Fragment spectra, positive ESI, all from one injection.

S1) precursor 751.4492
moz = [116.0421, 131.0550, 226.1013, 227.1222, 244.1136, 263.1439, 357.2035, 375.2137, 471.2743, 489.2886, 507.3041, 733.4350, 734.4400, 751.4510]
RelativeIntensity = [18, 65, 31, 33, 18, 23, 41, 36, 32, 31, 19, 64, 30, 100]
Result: Mass differences fit H2O to 733.4350. No formula scored well. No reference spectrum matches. It comes off at 161 s.

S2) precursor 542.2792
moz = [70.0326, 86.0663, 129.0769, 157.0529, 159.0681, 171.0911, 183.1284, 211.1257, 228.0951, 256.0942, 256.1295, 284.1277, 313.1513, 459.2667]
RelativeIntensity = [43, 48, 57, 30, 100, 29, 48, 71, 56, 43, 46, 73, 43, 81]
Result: Fragments with one fitting formula: 171.0911 C11H11N2+. No formula scored well. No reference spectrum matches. It comes off at 163 s.

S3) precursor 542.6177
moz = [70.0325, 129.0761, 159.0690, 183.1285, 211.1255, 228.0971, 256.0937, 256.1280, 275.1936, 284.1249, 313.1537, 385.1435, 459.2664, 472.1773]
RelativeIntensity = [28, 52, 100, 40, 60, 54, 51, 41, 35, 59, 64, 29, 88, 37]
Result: No formula scored well. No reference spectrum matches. It comes off at 167 s.

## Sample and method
Species: Xerocomellus mendocinensis
Acquired on: impact HD
Material: mushroom fruiting body tissue
Setting: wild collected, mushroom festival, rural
Extract: methanol
Dataset: Mount Pisgah Mushrooms 2019 Samples
